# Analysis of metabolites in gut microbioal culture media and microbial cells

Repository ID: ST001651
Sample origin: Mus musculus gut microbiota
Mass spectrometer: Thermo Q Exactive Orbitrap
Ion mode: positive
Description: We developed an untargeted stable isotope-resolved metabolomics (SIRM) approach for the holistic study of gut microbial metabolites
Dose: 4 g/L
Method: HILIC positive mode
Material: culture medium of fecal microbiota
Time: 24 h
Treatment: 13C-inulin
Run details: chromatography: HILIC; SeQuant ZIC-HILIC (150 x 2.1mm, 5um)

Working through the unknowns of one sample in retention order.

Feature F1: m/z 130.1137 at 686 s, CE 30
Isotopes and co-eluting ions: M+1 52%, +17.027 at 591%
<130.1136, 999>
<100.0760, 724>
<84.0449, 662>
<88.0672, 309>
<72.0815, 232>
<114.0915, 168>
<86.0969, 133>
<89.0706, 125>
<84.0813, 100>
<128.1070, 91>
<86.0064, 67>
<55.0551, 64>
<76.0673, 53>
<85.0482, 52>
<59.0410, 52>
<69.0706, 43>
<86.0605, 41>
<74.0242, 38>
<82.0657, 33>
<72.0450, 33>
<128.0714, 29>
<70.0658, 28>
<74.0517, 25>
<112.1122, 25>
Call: Losses from the precursor: C3H6 to 88.0672. Best ion formula, uncertain: C7H14NO+. What was isolated is the M+2 isotope of that ion. Confidence 0.90.

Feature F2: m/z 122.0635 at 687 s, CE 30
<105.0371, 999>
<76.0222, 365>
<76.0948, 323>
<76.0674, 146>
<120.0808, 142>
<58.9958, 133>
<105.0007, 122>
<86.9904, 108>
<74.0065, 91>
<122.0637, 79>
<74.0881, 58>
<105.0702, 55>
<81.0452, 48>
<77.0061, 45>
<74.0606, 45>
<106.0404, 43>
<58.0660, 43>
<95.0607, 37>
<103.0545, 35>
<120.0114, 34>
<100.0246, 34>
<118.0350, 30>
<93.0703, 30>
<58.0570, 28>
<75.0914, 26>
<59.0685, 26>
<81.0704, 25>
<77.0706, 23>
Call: Losses from the precursor: NH3 to 105.0371, C2H6O to 76.0222. C4H12NOS+; most likely C4H11NOS as [M+H]+. No structure assigned. This scan alone may not settle the call. Confidence 0.92. The spectrum may be mixed.
Possible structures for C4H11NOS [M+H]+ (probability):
  3-methylsulfinylpropan-1-amine, C[S+]([O-])CCCN (0.10)
  none of these (0.90)

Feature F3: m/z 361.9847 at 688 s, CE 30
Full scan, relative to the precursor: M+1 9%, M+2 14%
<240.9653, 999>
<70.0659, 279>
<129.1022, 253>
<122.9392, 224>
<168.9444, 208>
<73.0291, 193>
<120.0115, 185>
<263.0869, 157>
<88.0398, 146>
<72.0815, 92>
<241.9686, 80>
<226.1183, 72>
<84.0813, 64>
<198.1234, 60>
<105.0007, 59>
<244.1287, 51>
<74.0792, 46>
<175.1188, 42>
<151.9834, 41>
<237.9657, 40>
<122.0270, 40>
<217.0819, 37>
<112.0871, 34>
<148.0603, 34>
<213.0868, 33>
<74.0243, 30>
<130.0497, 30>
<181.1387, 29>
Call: Fragments with one fitting formula: 129.1022 C6H13N2O+, 88.0398 C3H6NO2+, 84.0813 C5H10N+, 73.0291 C3H5O2+, 72.0815 C4H10N+.

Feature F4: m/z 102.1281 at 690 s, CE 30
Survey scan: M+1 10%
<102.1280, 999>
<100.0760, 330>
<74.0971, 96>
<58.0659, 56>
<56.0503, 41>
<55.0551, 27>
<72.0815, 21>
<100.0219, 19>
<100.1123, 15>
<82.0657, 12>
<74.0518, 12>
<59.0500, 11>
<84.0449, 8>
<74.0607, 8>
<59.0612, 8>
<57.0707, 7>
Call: Losses from the precursor: C2H4 to 74.0971. Best ion formula, uncertain: C6H16N+. This spectrum alone may not be enough to confirm it.

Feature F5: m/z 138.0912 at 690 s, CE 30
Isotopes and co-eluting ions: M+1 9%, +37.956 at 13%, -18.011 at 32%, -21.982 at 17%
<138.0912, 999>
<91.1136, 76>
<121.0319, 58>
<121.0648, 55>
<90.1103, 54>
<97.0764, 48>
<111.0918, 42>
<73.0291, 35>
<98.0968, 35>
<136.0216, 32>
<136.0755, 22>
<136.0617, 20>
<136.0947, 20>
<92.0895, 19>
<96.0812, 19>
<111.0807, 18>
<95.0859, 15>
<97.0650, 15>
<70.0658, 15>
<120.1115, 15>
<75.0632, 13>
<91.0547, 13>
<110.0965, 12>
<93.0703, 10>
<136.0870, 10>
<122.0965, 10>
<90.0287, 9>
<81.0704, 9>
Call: Losses from the precursor: NH3 to 121.0648, HCN to 111.0807, C2H2O to 96.0812, HNCO to 95.0859. Peaks explained: 121.0648 C8H9O+, 96.0812 C6H10N+. C8H12NO+; most likely C8H11NO as [M+H]+. No structure assigned.

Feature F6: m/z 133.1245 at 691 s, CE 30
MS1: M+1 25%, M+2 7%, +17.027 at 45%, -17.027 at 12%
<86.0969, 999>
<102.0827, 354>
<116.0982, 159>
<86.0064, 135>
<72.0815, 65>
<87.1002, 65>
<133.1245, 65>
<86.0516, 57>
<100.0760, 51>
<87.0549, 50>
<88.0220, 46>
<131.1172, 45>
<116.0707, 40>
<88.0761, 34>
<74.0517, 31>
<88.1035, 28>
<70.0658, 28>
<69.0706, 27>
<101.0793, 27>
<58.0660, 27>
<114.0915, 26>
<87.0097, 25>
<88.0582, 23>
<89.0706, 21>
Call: Losses from the precursor: NH3 to 116.0982, CH5N to 102.0827. Composition C6H15N2O+; not identified further. What was isolated is the M+2 isotope of that ion. Confidence 0.96.

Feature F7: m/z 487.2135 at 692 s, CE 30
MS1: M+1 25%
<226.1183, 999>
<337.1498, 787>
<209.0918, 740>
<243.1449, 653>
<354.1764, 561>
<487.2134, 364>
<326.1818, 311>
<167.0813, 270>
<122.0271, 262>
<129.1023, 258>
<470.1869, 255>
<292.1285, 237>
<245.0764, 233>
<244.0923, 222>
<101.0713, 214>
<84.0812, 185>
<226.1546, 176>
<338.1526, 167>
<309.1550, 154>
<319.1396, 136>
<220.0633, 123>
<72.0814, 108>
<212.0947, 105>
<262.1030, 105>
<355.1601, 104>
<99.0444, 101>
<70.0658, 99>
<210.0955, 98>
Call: Losses from the precursor: NH3 to 470.1869. Fragments with one fitting formula: 129.1023 C6H13N2O+, 101.0713 C4H9N2O+, 99.0444 C5H7O2+, 84.0812 C5H10N+, 72.0814 C4H10N+, 70.0658 C4H8N+. Commonly read as 84.0812 (lysine or pipecolate immonium), though other structures fit. Candidate ion formulas, none certain: C19H31N6O9+ (92% of fragment height).

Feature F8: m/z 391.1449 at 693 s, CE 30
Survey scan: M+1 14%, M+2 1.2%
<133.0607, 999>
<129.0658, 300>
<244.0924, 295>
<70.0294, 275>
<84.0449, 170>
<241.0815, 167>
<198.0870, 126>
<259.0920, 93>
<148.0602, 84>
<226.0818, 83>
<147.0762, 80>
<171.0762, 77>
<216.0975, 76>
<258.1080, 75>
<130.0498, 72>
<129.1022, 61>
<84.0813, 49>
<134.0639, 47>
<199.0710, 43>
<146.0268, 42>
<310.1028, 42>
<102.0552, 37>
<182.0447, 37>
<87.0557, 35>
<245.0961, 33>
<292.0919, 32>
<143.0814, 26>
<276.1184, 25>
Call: Peaks explained: 244.0924 C9H14N3O5+, 133.0607 C4H9N2O3+, 129.0658 C5H9N2O2+. [M+H]+ of C14H22N4O9; a weak lead is Asp-Gln-Glu, NC(=O)CCC(NC(=O)C(N)CC(=O)O)C(=O)NC(CCC(=O)O)C(=O)O or something close to it. Confidence 0.51.

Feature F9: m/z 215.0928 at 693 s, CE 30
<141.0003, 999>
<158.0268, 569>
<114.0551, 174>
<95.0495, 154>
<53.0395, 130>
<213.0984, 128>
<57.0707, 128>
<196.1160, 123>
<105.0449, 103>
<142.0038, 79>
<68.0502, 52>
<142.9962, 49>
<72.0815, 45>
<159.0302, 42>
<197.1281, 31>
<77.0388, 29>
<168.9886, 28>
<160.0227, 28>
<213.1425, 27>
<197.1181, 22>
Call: Losses from the precursor: C6H10O5 to 53.0395. Fragments with one fitting formula: 105.0449 C6H5N2+, 95.0495 C6H7O+.

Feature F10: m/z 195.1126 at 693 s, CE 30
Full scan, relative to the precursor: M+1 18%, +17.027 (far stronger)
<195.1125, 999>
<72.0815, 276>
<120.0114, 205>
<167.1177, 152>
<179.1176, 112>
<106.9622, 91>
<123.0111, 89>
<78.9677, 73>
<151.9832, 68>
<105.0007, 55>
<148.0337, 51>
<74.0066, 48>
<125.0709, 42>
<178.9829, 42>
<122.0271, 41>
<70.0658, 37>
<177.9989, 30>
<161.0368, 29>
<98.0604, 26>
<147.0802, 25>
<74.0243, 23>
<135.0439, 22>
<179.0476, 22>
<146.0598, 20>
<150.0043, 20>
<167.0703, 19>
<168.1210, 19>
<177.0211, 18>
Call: Losses from the precursor: CO to 167.1177. Best ion formula, uncertain: C10H15N2O2+. This spectrum alone may not be enough to confirm it.

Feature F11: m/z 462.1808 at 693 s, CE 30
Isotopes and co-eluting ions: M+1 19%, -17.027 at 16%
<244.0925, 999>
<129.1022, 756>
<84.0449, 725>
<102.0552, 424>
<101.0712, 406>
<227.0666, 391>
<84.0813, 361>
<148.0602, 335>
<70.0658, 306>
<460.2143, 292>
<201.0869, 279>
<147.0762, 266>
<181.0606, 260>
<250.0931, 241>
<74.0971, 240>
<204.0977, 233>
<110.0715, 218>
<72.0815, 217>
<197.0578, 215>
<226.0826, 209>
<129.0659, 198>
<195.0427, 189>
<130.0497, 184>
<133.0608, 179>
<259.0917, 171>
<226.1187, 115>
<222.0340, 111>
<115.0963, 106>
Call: Fragments with one fitting formula: 147.0762 C5H11N2O3+, 129.1022 C6H13N2O+, 102.0552 C4H8NO2+, 101.0712 C4H9N2O+, 84.0813 C5H10N+, 84.0449 C4H6NO+, 74.0971 C4H12N+, 70.0658 C4H8N+. Commonly read as 84.0813 (lysine or pipecolate immonium), 84.0449 (glutamate or glutamine fragment), 70.0658 (proline immonium), though other structures fit.

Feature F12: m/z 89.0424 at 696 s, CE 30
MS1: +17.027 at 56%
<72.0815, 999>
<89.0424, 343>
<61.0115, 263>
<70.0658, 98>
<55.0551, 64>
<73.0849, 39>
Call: Losses from the precursor: C2H4 to 61.0115.

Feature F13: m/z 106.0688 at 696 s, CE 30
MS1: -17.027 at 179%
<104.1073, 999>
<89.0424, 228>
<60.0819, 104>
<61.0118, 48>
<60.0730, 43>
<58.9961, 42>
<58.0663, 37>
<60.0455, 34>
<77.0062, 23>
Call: Losses from the precursor: NH3 to 89.0424. Best ion formula, uncertain: C4H12NS+. Much of the strong signal is not assigned to this ion.

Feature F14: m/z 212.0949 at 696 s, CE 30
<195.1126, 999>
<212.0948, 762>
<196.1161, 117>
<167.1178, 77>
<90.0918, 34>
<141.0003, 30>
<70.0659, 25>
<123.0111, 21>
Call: Best ion formula, uncertain: C7H18NO4S+. Much of the strong signal is not assigned to this ion. The spectrum may be mixed.

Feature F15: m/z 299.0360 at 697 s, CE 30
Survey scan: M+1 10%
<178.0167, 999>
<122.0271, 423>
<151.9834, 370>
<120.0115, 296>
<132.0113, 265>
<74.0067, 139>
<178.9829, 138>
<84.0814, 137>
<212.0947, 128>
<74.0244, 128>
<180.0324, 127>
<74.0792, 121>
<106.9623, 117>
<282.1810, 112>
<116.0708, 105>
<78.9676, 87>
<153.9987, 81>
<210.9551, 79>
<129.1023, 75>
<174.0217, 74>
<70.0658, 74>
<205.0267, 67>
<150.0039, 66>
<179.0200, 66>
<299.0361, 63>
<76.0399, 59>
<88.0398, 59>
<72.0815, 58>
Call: Best ion formula, uncertain: C8H15N2O6S2+. Likely class: Carboxylic acids and derivatives. Confidence 0.61.

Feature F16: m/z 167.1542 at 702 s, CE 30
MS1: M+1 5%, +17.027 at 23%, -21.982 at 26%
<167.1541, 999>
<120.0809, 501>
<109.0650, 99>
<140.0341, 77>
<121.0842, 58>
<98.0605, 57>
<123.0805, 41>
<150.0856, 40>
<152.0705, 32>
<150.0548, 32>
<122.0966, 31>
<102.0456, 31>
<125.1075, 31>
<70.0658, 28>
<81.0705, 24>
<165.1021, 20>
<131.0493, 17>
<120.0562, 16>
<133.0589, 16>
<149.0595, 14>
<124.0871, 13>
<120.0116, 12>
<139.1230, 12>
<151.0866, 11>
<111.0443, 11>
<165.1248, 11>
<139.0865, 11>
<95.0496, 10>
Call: Composition C10H19N2+; not identified further. This ion alone may not settle the call.

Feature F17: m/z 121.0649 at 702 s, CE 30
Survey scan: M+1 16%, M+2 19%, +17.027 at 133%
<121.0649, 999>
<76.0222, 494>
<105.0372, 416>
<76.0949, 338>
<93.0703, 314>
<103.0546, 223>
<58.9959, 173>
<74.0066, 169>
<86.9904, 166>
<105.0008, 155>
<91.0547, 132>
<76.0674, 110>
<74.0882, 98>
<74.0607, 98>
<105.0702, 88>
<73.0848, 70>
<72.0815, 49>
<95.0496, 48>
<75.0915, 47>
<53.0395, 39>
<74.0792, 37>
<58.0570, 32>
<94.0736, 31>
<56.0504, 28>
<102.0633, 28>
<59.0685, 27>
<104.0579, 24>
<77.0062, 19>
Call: Losses from the precursor: H2O to 103.0546, CO to 93.0703, CH2O to 91.0547. Fragment formulas: 103.0546 C8H7+, 93.0703 C7H9+. Composition C8H9O+; not identified further. Much of the strong signal is not assigned to this ion.

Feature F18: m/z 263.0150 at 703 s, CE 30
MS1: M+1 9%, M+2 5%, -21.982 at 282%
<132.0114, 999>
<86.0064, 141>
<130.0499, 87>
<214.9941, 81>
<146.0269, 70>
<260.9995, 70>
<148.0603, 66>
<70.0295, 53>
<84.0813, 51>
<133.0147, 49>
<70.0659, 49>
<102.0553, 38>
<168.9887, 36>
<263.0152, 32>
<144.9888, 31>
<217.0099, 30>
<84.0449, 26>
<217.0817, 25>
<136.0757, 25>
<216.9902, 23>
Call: The ion at 132.0114 would be the monomer if this is a proton-bound dimer.

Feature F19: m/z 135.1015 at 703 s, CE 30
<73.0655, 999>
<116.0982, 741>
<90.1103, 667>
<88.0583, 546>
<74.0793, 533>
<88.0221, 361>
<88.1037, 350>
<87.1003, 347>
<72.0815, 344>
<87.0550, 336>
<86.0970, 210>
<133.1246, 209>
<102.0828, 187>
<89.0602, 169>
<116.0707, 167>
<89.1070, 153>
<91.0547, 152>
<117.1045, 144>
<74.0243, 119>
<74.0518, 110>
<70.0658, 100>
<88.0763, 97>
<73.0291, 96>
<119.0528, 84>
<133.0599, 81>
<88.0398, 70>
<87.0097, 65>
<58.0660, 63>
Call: Fragments with one fitting formula: 88.0763 C4H10NO+, 86.0970 C5H12N+, 73.0655 C4H9O+, 70.0658 C4H8N+. Commonly read as 86.0970 (leucine or isoleucine immonium), though other structures fit. The spectrum may be mixed.
